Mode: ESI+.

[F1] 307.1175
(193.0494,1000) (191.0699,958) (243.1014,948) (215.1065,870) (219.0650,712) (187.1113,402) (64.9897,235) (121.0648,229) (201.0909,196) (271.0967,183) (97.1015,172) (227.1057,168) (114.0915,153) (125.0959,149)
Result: Low-mass fragments fit 97.1015 C7H13+. RT = 173 s

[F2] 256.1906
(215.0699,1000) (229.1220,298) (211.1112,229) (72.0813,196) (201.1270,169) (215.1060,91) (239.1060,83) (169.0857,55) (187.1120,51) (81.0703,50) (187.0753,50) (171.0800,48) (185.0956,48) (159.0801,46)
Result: Low-mass fragments fit 81.0703 C6H9+, 72.0813 C4H10N+. RT = 175 s

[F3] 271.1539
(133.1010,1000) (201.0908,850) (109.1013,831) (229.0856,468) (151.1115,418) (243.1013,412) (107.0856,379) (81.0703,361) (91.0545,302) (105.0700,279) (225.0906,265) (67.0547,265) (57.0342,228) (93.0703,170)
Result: Low-mass fragments fit 133.1010 C10H13+, 109.1013 C8H13+, 107.0856 C8H11+, 105.0700 C8H9+, 93.0703 C7H9+, 91.0545 C7H7+, 81.0703 C6H9+, 67.0547 C5H7+, 57.0342 C3H5O+. RT = 174 s

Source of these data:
Organism or sample type: Euphorbiaceae
Acquired on: Q-Exactive Plus
Preparation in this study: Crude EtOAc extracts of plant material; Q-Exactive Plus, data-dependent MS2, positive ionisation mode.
Setting: New Caledonia
Method: Q-Exactive Plus, ddMS2, positive mode
Extract: ethyl acetate
Material: plant crude extract
Project: New Caledonian Euphorbiaceae part1
